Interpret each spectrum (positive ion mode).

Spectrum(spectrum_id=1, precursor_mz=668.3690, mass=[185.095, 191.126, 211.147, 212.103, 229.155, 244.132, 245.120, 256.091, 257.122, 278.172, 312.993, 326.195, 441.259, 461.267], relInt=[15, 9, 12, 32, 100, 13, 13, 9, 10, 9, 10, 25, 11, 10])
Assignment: Best ion formula, uncertain: C29H50N9O9+. A better scan would help confirm this. RT = 2.6 min.
Assigned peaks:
- m/z 229.155 C11H21N2O3+
- m/z 212.103 C9H14N3O3+
- m/z 211.147 C16H19+

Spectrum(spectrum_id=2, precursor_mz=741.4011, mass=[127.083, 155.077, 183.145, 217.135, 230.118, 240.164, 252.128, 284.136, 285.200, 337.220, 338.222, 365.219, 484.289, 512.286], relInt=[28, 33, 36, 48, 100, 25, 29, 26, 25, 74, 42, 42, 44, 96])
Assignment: [M+H]+ of C36H52N8O9; a weak lead is CCC(C)C(NC(=O)C1CCCN1C(=O)CNC(=O)C1CCCN1C(=O)C(N)Cc1ccccc1)C(=O)N1CCCC1C(=O)NC(CC(N)=O)C(=O)O or something close to it. RT = 2.6 min.
Structure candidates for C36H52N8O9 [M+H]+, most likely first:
- 59% CCC(C)C(NC(=O)C1CCCN1C(=O)CNC(=O)C1CCCN1C(=O)C(N)Cc1ccccc1)C(=O)N1CCCC1C(=O)NC(CC(N)=O)C(=O)O
- 3% CC(C)CC(NC(=O)C1CCCN1C(=O)CNC(=O)C1CCCN1C(=O)C(N)Cc1ccccc1)C(=O)N1CCCC1C(=O)NC(CC(N)=O)C(=O)O (in silico)
- 38% other
Assigned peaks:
- m/z 252.128 C7H18N5O5+
- m/z 230.118 C14H16NO2+
- m/z 217.135 C13H17N2O+

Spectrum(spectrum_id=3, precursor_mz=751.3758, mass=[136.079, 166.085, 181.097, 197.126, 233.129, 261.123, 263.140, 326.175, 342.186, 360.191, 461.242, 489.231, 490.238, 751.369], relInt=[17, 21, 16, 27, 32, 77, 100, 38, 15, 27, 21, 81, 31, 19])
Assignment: [M+H]+ of C38H50N6O10; probably CC(C)C(NC(=O)C1CCCN1C(=O)C(N)Cc1ccc(O)cc1)C(=O)NC(CCC(=O)O)C(=O)N1CCCC1C(=O)NC(Cc1ccccc1)C(=O)O or a near isomer. RT = 2.8 min.
Structure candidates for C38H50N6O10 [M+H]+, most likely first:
- 77% CC(C)C(NC(=O)C1CCCN1C(=O)C(N)Cc1ccc(O)cc1)C(=O)NC(CCC(=O)O)C(=O)N1CCCC1C(=O)NC(Cc1ccccc1)C(=O)O
- 23% other
Assigned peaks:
- m/z 751.369 C38H51N6O10+ (precursor)
- m/z 263.140 C14H19N2O3+
- m/z 261.123 C14H17N2O3+
- m/z 233.129 C13H17N2O2+
- m/z 181.097 C9H13N2O2+

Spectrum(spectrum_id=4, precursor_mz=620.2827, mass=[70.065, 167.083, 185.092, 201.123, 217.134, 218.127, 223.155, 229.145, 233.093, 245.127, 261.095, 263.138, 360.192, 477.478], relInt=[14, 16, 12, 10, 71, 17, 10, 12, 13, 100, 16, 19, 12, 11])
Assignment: Best ion formula, uncertain: C29H42N5O8S+. A better scan would help confirm this. RT = 2.8 min.
Structure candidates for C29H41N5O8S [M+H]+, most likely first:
- 14% CSCCC(NC(=O)C(N)CCC(=O)O)C(=O)N1CCCC1C(=O)NC(Cc1ccccc1)C(=O)N1CCCC1C(=O)O (in silico)
- 86% other
Assigned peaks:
- m/z 217.134 C13H17N2O+
- m/z 201.123 C9H17N2O3+
- m/z 185.092 C8H13N2O3+
- m/z 167.083 C8H11N2O2+
- m/z 70.065 C4H8N+

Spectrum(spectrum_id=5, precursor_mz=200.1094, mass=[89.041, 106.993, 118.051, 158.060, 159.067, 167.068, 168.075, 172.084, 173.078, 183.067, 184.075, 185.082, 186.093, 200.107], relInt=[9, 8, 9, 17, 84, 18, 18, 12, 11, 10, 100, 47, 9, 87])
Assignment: Likely calcium adduct ion: CaC9H20O2+. RT = 2.8 min

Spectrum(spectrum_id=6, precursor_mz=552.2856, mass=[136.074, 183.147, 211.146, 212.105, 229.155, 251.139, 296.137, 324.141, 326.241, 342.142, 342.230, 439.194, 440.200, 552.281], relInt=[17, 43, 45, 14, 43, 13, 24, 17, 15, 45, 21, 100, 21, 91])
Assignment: C27H39N5NaO6+; most likely C27H39N5O6 as [M+Na]+. No structure assigned. A better scan would help confirm this. RT = 2.9 min.
Structure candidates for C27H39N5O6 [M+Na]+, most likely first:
- 4% CC(C)CC(NC(=O)C1CCCN1C(=O)C(Cc1ccccc1)NC(=O)C1CCCN1C(=O)CN)C(=O)O
- 4% CCC(C)C(NC(=O)C1CCCN1C(=O)C(Cc1ccccc1)NC(=O)C1CCCN1C(=O)CN)C(=O)O
- 4% CCC(C)C(NC(=O)C1CCCN1C(=O)C(Cc1ccccc1)NC(=O)CNC(=O)C1CCCN1)C(=O)O (in silico)
- 88% other
Assigned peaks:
- m/z 552.281 C27H39N5NaO6+ (precursor)
- m/z 136.074 C6H11NNaO+

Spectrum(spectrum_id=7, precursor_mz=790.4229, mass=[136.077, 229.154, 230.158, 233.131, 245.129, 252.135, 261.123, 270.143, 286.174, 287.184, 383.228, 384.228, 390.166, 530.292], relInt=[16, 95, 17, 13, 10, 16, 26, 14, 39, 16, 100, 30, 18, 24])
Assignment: [M+H]+ of C41H55N7O9; a weak lead is CCC(C)C(NC(=O)C1CCCN1C(=O)CNC(=O)C1CCCN1C(=O)C(Cc1ccccc1)NC(=O)C1CCCN1C(=O)C(N)Cc1ccc(O)cc1)C(=O)O or something close to it. RT = 2.9 min.
Structure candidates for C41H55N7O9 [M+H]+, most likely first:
- 66% CCC(C)C(NC(=O)C1CCCN1C(=O)CNC(=O)C1CCCN1C(=O)C(Cc1ccccc1)NC(=O)C1CCCN1C(=O)C(N)Cc1ccc(O)cc1)C(=O)O
- 34% other
Assigned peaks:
- m/z 261.123 C14H17N2O3+
- m/z 252.135 C12H18N3O3+
- m/z 245.129 C14H17N2O2+
- m/z 233.131 C18H17+
- m/z 229.154 C11H21N2O3+
- m/z 136.077 C8H10NO+

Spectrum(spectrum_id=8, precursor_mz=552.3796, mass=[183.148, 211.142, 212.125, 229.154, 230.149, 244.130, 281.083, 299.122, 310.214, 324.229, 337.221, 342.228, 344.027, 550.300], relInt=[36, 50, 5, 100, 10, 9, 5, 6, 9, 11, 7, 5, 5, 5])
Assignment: Best ion formula, uncertain: C28H50N5O6+. RT = 2.9 min.
Structure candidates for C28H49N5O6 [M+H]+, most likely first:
- 13% CCC(C)C(N)C(=O)N1CCCC1C(=O)NC(C(=O)N1CCCC1C(=O)NC(C(=O)O)C(C)CC)C(C)CC (in silico)
- 87% other
Assigned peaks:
- m/z 342.228 C18H32NO5+
- m/z 324.229 C17H30N3O3+
- m/z 310.214 C16H28N3O3+
- m/z 299.122 C13H19N2O6+
- m/z 244.130 C10H18N3O4+
- m/z 230.149 C10H20N3O3+
- m/z 229.154 C11H21N2O3+
- m/z 212.125 C6H18N3O5+

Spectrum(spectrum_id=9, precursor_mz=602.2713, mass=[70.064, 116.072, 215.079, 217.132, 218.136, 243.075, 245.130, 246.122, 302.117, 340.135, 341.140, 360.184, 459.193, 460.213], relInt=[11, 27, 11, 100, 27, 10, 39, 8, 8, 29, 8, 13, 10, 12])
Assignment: C29H40N5O7S+; most likely C29H39N5O7S as [M+H]+. No structure assigned. A better scan would help confirm this. RT = 3.0 min.
Structure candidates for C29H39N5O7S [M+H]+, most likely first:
- 14% CSCCC(NC(=O)C1CCC(=O)N1)C(=O)N1CCCC1C(=O)NC(Cc1ccccc1)C(=O)N1CCCC1C(=O)O (in silico)
- 86% other
Assigned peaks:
- m/z 116.072 C5H10NO2+
- m/z 70.064 C4H8N+

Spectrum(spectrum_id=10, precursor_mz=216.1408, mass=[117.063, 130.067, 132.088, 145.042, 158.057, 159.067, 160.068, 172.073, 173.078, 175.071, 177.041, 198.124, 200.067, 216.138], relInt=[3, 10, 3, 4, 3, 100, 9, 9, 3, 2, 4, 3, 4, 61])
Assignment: Best ion formula, uncertain: C14H18NO+. A better scan would help confirm this. RT = 3.3 min

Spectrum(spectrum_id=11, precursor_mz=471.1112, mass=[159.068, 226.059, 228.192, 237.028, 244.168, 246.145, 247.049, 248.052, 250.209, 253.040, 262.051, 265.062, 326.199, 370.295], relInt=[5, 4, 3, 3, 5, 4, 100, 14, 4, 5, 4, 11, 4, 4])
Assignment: Best ion formula, uncertain: C26H16N4NaO4+. A better scan would help confirm this. RT = 3.4 min

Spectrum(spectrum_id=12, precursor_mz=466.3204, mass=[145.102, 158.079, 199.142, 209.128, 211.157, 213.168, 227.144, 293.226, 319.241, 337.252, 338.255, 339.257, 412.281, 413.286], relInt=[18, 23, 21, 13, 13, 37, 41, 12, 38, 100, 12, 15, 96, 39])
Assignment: [M+H]+ of C26H43NO6, probably glycocholic acid, CC(CCC(=O)NCC(=O)O)C1CCC2C3C(O)CC4CC(O)CCC4(C)C3CC(O)C12C. RT = 3.6 min.
Structure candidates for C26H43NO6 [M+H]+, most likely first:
- 82% glycocholic acid, CC(CCC(=O)NCC(=O)O)C1CCC2C3C(O)CC4CC(O)CCC4(C)C3CC(O)C12C
- 18% other
Assigned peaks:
- m/z 337.252 C24H33O+
- m/z 319.241 C24H31+
- m/z 227.144 C16H19O+
- m/z 158.079 C7H12NO3+ (*C(C)CCC(=O)NCC(=O)O)
- m/z 145.102 C11H13+

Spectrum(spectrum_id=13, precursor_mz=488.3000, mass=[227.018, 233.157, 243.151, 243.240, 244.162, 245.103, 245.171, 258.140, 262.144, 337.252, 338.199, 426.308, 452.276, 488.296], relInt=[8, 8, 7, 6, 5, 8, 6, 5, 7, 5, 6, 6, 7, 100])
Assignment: Best ion formula, uncertain: C26H43NNaO6+. A better scan would help confirm this. RT = 3.6 min

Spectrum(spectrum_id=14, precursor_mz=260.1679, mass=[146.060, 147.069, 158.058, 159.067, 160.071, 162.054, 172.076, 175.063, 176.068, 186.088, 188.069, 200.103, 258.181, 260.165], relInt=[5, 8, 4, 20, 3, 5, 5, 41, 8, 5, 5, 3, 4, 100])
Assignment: Likely calcium adduct ion: CaC15H26N+. RT = 3.7 min

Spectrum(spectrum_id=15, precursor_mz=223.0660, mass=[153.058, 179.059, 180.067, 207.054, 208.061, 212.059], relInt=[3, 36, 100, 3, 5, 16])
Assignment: Likely calcium adduct ion: CaC10H15O3+. RT = 3.8 min

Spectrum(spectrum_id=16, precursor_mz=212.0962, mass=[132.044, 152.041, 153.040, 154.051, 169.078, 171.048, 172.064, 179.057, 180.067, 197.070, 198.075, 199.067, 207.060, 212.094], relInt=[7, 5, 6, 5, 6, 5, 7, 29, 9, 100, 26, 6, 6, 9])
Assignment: Likely calcium adduct ion: CaC9H18NO2+. RT = 3.9 min

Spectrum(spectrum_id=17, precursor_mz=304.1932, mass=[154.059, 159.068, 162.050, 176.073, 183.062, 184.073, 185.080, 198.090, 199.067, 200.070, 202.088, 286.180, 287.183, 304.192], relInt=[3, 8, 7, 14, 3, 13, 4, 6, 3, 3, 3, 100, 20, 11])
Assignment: Best ion formula, uncertain: C18H26NO3+. RT = 3.9 min.
Assigned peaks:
- m/z 304.192 C18H26NO3+ (precursor)
- m/z 286.180 C18H24NO2+ (H2O lost)
- m/z 176.073 C10H10NO2+

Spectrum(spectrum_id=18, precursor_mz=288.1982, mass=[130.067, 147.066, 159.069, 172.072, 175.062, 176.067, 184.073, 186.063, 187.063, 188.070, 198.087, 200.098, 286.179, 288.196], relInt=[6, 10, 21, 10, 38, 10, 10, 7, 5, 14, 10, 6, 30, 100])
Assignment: Best ion formula, uncertain: C18H26NO2+. RT = 4.0 min

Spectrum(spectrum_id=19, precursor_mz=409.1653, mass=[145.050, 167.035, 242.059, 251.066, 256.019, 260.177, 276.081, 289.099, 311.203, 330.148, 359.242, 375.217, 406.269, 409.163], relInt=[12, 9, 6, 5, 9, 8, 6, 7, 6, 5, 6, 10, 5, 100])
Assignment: Best ion formula, uncertain: C22H26NaO6+. Another ion of the same compound would help confirm this. RT = 4.1 min.
Assigned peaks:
- m/z 409.163 C22H26NaO6+ (precursor)
- m/z 251.066 C14H12NaO3+
- m/z 167.035 C8H7O4+
- m/z 145.050 C6H9O4+

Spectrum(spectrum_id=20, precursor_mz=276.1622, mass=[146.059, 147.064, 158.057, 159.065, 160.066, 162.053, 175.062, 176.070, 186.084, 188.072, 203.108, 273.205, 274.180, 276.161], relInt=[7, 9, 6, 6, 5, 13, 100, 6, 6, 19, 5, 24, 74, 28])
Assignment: C16H22NO3+; most likely C16H21NO3 as [M+H]+. No structure assigned. Class: Quinolines and derivatives. RT = 4.1 min.
Structure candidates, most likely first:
- 14% 2-heptyl-1,3-dihydroxyquinolin-4-one, CCCCCCCc1c(O)c(=O)c2ccccc2n1O as [M+H]+
- 11% 1-hydroxy-2-(7-hydroxyheptyl)quinolin-1-ium-4-ol, OCCCCCCCc1cc(O)c2ccccc2[n+]1O as [M+H]+
- 11% 3-hydroxy-2-(7-hydroxyheptyl)-1H-quinolin-4-one, OCCCCCCCc1nc2ccccc2c(O)c1O as [M+H]+ (in silico)
- 64% other
Assigned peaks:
- m/z 276.161 C16H22NO3+ (precursor)
- m/z 203.108 C13H15O2+ (C3H7NO lost)
- m/z 188.072 C11H10NO2+ (C5H12O lost)
- m/z 176.070 C10H10NO2+
- m/z 162.053 C9H8NO2+
- m/z 146.059 C9H8NO+

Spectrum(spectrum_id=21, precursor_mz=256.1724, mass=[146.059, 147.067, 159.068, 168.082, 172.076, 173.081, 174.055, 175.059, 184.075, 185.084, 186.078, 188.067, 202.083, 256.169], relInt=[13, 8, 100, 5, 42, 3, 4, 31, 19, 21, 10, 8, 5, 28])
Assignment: Likely calcium adduct ion: CaC13H28O2+. RT = 4.2 min

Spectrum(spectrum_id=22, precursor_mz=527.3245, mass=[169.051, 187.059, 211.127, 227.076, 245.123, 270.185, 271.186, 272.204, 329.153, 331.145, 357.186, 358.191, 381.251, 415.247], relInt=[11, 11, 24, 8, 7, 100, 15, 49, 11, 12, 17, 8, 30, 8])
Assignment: [M+Na]+ of C26H48O9; a weak lead is Rha-C10-C10, CCCCCCCC(CC(=O)O)OC(=O)CC(CCCCCCC)OC1OC(C)C(O)C(O)C1O or something close to it. A better scan would help confirm this. RT = 4.3 min.
Structure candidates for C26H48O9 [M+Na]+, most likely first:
- 66% Rha-C10-C10, CCCCCCCC(CC(=O)O)OC(=O)CC(CCCCCCC)OC1OC(C)C(O)C(O)C1O
- 34% other
Assigned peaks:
- m/z 381.251 C18H37O8+
- m/z 357.186 C16H30NaO7+
- m/z 227.076 C7H15O8+
- m/z 169.051 C8H9O4+

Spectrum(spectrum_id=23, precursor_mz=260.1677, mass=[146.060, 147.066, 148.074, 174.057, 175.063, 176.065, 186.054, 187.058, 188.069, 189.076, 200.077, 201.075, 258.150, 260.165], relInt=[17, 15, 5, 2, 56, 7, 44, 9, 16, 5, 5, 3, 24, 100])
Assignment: C16H22NO2+; most likely C16H21NO2 as [M+H]+. No structure assigned. RT = 4.4 min.
Structure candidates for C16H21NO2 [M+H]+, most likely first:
- 38% 2-heptyl-3-hydroxy-4(1H)-Quinolone, CCCCCCCc1nc2ccccc2c(O)c1O
- 62% other
Assigned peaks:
- m/z 260.165 C16H22NO2+ (precursor)
- m/z 188.069 C11H10NO2+ (C5H12 lost)
- m/z 146.060 C9H8NO+

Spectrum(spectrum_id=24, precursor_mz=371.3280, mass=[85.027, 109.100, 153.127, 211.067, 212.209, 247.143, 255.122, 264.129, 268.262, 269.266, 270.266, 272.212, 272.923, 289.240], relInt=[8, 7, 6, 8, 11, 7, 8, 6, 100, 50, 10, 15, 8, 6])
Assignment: Best ion formula, uncertain: C21H43N2O3+. RT = 4.4 min.
Assigned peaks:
- m/z 268.262 C17H34NO+
- m/z 153.127 C10H17O+
- m/z 109.100 C8H13+
- m/z 85.027 C4H5O2+

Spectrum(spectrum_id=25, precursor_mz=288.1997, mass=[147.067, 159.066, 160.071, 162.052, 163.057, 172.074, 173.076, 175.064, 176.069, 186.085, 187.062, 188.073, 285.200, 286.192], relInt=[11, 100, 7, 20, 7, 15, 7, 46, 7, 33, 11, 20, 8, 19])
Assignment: Best ion formula, uncertain: C18H26NO2+. A better scan would help confirm this. RT = 4.5 min.
Assigned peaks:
- m/z 188.073 C11H10NO2+
- m/z 172.074 C11H10NO+

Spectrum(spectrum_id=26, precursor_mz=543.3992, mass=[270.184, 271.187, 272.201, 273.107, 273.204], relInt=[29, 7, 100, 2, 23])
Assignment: Best ion formula, uncertain: C36H51N2O2+. RT = 4.5 min.
Assigned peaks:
- m/z 272.201 C18H26NO+
- m/z 270.184 C18H24NO+

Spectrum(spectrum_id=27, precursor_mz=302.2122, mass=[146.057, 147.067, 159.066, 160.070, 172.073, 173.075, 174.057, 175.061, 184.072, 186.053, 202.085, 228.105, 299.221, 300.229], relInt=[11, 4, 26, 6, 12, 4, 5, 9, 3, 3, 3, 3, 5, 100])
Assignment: The ion is C19H28NO2+. A better scan would help confirm this. Some main peaks are unassigned, so the spectrum may be mixed. RT = 4.8 min

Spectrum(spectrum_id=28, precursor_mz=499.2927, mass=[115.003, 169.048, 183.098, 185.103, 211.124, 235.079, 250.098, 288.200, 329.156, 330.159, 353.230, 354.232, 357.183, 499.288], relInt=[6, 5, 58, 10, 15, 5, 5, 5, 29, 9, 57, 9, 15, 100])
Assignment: [M+Na]+ of C24H44O9; a weak lead is CCCCCCCC(CC(=O)O)OC(=O)CC(CCCCC)OC1OC(C)C(O)C(O)C1O or something close to it. Class: Fatty Acyls. RT = 4.8 min.
Structure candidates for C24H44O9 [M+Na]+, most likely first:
- 23% CCCCCCCC(CC(=O)O)OC(=O)CC(CCCCC)OC1OC(C)C(O)C(O)C1O
- 4% CCCCCCCC(CC(=O)OC(CCCCC)CC(=O)O)OC1OC(C)C(O)C(O)C1O (in silico)
- 73% other
Assigned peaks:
- m/z 499.288 C24H44NaO9+ (precursor)
- m/z 353.230 C18H34NaO5+
- m/z 183.098 C8H16NaO3+
- m/z 115.003 C4H3O4+

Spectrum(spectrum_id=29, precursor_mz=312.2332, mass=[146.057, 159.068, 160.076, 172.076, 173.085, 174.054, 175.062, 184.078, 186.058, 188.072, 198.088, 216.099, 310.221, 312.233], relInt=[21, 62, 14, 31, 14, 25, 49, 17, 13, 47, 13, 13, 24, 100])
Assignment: Best ion formula, uncertain: C21H30NO+. A better scan would help confirm this. Some main peaks are unassigned, so the spectrum may be mixed. RT = 4.9 min

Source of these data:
Sample origin: Pseudomonas aeruginosa
Instrument: microTOF LC
Extract: ethyl acetate/methanol
Strain: PA14
Genotype: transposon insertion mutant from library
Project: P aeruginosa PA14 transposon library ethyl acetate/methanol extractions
